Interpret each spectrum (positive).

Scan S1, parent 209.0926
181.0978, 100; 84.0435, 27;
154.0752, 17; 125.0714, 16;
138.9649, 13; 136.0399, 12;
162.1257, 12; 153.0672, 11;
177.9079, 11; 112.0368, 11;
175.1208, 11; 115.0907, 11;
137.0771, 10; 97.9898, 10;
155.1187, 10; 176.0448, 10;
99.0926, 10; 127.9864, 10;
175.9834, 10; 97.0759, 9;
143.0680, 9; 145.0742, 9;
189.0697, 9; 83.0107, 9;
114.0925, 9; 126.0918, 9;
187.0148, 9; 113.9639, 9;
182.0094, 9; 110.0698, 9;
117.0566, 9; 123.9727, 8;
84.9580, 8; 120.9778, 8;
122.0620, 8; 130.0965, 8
Best ion formula, uncertain: C10H13N2O3+. (p = 0.52). RT = 1.4 min.
Annotated peaks: 84.0435 C4H6NO+ (C6H7NO2 lost) | 97.0759 C5H9N2+ (C5H4O3 lost) | 125.0714 C6H9N2O+ (C4H4O2 lost) | 126.0918 C7H12NO+ (C3HNO2 lost) | 136.0399 C7H6NO2+ (C3H7NO lost) | 181.0978 C9H13N2O2+ (CO lost)

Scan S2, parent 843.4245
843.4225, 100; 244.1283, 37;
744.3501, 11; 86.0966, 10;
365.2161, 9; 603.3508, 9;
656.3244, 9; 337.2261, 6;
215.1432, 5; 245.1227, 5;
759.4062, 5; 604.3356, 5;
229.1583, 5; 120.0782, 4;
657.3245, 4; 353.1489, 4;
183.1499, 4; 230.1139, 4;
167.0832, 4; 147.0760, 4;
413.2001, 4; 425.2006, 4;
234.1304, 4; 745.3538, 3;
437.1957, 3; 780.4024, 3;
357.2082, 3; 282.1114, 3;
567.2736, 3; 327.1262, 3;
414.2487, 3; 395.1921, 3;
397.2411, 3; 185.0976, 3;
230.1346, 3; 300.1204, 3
Likely formula C38H60N8O12 ([M+Na]+, ion C38H60N8NaO12+). This ion alone may not settle the call. (p = 0.79). RT = 2.9 min.
Annotated peaks: 86.0966 C5H12N+ | 120.0782 C6H11NNa+ | 147.0760 C5H11N2O3+ | 183.1499 C10H19N2O+ | 215.1432 C15H19O+ | 229.1583 C16H21O+ | 744.3501 C33H51N7NaO11+ (C5H9NO lost) | 759.4062 C36H55N8O10+ (C2H5NaO2 lost) | 843.4225 C38H60N8NaO12+ precursor

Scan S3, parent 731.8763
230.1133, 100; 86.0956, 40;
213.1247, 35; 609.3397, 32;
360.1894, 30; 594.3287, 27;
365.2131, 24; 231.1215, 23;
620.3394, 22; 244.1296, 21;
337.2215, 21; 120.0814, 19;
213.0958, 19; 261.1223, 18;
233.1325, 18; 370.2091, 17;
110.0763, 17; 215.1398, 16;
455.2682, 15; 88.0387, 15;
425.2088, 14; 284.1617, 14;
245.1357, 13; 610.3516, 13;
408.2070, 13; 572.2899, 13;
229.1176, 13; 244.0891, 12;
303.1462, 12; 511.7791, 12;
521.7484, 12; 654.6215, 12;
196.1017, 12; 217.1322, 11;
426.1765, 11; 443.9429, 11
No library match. No confident formula. By mass alone: 120.0814 C8H10N+, 88.0387 C3H6NO2+, 86.0956 C5H12N+. Often a marker: 120.0814 (phenylalanine immonium), 86.0956 (leucine or isoleucine immonium); isomers are possible. RT = 3.0 min

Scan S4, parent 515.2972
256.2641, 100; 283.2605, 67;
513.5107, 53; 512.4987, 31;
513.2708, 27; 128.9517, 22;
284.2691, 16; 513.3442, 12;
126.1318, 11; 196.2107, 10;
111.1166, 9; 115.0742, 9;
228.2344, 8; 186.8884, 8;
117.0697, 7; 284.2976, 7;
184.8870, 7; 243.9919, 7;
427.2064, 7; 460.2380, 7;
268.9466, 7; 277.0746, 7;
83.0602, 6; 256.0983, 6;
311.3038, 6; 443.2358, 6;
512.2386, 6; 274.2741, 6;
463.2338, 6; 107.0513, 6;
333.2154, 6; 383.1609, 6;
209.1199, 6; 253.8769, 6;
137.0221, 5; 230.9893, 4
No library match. No confident formula. By mass alone: 117.0697 C9H9+, 111.1166 C8H15+, 83.0602 C4H7N2+. RT = 6.9 min

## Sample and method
Species: Cutibacterium acnes
Acquired on: maXis
Material: bacterial culture
Extract: methanol
Medium: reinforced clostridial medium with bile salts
Strain: Propionibacterium acnes HL050PA1
Method: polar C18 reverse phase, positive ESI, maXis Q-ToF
Time: 72 h anaerobic incubation
Study: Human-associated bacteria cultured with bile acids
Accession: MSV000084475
